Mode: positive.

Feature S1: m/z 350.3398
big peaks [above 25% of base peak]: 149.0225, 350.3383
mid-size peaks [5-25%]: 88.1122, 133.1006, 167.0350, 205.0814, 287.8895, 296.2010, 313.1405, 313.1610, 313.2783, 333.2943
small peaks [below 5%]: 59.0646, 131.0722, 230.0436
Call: Small ions: 133.1006 C10H13+, 88.1122 C5H14N+. Retention 8.8 min.

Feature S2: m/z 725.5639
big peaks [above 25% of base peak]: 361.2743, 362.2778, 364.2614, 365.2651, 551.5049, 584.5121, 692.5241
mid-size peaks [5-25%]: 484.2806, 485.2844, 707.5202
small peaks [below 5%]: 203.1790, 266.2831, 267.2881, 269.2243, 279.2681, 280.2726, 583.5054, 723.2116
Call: Tentative formulas, best first: C41H77N2O8+, score 0.08. Retention 6.6 min.

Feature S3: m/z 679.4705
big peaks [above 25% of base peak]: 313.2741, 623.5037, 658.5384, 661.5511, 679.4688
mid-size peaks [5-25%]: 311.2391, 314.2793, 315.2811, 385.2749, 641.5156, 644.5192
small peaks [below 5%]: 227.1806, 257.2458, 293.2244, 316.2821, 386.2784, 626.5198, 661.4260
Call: Tentative composition C41H68KO5+. Another ion of the same compound would help confirm this. Retention 7.4 min.

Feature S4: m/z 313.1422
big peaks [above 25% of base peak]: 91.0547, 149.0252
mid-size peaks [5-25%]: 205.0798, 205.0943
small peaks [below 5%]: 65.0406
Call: Ion formula C19H21O4+; adduct and structure open. This scan alone may not settle the call. Much of the strong signal is not assigned to this ion. Retention 8.8 min.

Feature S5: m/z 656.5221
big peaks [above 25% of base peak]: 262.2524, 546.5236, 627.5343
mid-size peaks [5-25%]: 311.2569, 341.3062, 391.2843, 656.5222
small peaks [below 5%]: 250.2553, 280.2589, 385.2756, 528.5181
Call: Likely inorganic or metal-containing ion. (p = 0.80). Retention 7.0 min.

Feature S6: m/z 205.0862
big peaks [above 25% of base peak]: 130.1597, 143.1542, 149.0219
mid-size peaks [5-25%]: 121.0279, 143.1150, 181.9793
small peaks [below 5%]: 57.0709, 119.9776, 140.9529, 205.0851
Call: Ion formula C12H13O3+; adduct and structure open. Possibly formed in the source. Retention 8.6 min.

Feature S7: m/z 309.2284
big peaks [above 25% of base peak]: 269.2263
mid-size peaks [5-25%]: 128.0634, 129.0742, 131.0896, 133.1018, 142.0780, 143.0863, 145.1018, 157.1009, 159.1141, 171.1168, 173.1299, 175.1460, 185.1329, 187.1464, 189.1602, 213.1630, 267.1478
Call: Small ions: 171.1168 C13H15+, 157.1009 C12H13+. Retention 9.0 min.

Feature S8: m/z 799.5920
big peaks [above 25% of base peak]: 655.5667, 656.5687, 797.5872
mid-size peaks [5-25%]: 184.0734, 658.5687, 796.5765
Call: Tentative composition C44H84N2O8P+. Another ion of the same compound would help confirm this. Retention 7.4 min.

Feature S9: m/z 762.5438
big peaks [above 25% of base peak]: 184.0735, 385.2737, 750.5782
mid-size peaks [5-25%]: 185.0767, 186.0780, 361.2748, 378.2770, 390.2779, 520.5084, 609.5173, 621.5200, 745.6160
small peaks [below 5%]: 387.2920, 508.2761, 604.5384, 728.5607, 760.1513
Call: Fragments: 520.5084 C34H66NO2+, 378.2770 C19H41NO4P+, 361.2748 C23H37O3+, 184.0735 C5H15NO4P+. Tentative composition C44H77NO7P+. Retention 6.8 min.

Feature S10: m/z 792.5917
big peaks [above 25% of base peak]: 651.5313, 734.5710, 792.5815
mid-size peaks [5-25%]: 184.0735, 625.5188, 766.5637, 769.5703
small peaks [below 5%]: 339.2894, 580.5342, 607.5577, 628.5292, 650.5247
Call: Fragments: 628.5292 C40H70NO4+, 184.0735 C5H15NO4P+. Tentative composition C46H83NO7P+. Retention 6.5 min.

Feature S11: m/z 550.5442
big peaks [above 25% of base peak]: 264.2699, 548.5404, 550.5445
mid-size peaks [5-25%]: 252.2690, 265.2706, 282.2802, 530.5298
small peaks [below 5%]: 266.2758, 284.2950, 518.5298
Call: A weak lead: Cer 36:1;O2, C36H71NO3, [M+H-H2O]+. What was isolated is the M+2 isotope of that ion. (p = 0.56). Retention 7.4 min.

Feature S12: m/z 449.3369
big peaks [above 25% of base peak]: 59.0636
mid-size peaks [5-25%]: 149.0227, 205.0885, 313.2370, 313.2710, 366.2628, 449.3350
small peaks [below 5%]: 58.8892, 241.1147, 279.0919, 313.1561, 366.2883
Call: Tentative composition C24H50O5P+. Possibly formed in the source. Much of the strong signal is not assigned to this ion. Retention 7.3 min.

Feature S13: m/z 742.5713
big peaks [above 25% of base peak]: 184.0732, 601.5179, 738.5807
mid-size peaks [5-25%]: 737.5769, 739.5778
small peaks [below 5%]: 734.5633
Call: Assigned ions: 601.5179 C39H69O4+, 184.0732 C5H15NO4P+. Tentative composition C42H81NO7P+. (p = 0.66). Retention 6.5 min.

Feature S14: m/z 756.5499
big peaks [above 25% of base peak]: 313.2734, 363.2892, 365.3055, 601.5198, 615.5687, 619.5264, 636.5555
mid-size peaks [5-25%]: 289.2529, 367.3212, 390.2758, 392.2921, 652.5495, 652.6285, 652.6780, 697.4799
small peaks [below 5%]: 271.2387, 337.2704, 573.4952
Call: Fragments: 636.5555 C39H74NO5+, 601.5198 C39H69O4+, 363.2892 C23H39O3+. Tentative composition C42H79NO8P+. (p = 0.71). Retention 7.7 min.
Candidates for C42H78NO8P [M+H]+, with the chance of each: PE-NMe(20:3(5Z,8Z,11Z)/16:0), CCCCCCCCC=CCC=CCC=CCCCC(=O)OCC(COP(=O)(O)OCCNC)OC(=O)CCCCCCCCCCCCCCC: 13%; PE-NMe(20:3(8Z,11Z,14Z)/16:0), CCCCCC=CCC=CCC=CCCCCCCC(=O)OCC(COP(=O)(O)OCCNC)OC(=O)CCCCCCCCCCCCCCC: 7%; PE-NMe(16:0/20:3(5Z,8Z,11Z)), CCCCCCCCC=CCC=CCC=CCCCC(=O)OC(COC(=O)CCCCCCCCCCCCCCC)COP(=O)(O)OCCNC: 6%; PE-NMe(16:0/20:3(8Z,11Z,14Z)), CCCCCC=CCC=CCC=CCCCCCCC(=O)OC(COC(=O)CCCCCCCCCCCCCCC)COP(=O)(O)OCCNC: 3%; not listed: 71%

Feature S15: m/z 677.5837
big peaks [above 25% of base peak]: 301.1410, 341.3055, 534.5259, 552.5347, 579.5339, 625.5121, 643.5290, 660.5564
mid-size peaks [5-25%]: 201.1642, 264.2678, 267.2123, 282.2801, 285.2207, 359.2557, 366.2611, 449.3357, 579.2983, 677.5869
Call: Tentative composition C41H77N2O5+. Another ion of the same compound would help confirm this. (p = 0.84). Retention 7.8 min.

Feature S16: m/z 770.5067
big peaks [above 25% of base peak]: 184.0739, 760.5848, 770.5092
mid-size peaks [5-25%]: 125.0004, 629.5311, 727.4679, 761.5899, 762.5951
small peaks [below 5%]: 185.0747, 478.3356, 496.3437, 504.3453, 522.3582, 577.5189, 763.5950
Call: Tentative composition C45H73NO7P+. This scan alone may not settle the call. (p = 0.70). Retention 6.5 min.

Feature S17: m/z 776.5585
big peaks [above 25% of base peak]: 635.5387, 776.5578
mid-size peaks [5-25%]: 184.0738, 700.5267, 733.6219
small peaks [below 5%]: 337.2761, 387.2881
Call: Peaks explained: 700.5267 C39H75NO7P+, 184.0738 C5H15NO4P+. Ion formula C45H79NO7P+; adduct and structure open. Retention 6.7 min.

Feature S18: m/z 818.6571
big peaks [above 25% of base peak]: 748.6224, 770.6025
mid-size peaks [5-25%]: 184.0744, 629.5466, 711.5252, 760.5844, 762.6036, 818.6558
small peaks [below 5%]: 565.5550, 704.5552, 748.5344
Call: Fragment formulas: 770.6025 C44H85NO7P+, 762.6036 C42H85NO8P+, 760.5844 C42H83NO8P+, 748.6224 C42H87NO7P+, 184.0744 C5H15NO4P+. Tentative composition C46H93NO8P+. (p = 0.72). Retention 7.5 min.

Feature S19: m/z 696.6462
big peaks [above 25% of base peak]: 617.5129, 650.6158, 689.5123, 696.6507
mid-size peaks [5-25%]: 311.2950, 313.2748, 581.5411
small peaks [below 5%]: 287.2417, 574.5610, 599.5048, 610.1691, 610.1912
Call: Likely inorganic or metal-containing ion. (p = 0.65). Retention 7.5 min.

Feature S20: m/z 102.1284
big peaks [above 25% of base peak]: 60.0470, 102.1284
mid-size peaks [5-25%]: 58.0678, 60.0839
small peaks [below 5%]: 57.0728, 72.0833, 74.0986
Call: Tentative composition C6H16N+. Retention 8.9 min.

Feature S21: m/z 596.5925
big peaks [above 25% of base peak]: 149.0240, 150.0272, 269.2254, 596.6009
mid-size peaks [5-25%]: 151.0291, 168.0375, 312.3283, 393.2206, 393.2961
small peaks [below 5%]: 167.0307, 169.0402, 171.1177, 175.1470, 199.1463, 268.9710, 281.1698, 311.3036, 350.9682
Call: Small ions: 171.1177 C13H15+. Retention 9.0 min.

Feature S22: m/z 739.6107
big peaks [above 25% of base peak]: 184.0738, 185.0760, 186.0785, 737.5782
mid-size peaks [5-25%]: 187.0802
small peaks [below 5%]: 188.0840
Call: Tentative composition C43H84N2O5P+. Retention 6.5 min.

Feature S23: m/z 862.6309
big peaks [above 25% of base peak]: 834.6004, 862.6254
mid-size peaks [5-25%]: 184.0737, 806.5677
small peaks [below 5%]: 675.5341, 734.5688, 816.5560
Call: Fragments: 834.6004 C48H85NO8P+, 184.0737 C5H15NO4P+. Tentative composition C50H89NO8P+. (p = 0.54). Retention 6.5 min.

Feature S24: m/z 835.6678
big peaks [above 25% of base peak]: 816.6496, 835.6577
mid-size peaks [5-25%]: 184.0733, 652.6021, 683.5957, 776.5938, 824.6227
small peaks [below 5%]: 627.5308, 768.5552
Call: Probably SM 42:2;O2, C47H93N2O6P, as [M+Na]+. (p = 0.83). Retention 7.7 min.

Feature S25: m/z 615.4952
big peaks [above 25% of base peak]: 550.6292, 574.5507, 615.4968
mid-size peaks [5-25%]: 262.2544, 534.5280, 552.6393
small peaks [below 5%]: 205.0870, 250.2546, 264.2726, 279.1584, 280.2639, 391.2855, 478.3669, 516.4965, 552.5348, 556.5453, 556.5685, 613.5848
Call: Ion formula C37H68NaO5+; adduct and structure open. Another ion of the same compound would help confirm this. Retention 7.6 min.

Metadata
Sample origin: Mus musculus
Sample metadata: genotype: wild type; material: retinal tissue; time: 1 year old
Data set: Metabolomics Workbench ST000682 - GNPS - Retinal tissue knockout to study efflux of cholesterol (AGCA1/G1 double KO - TY and LysM cre) - part II
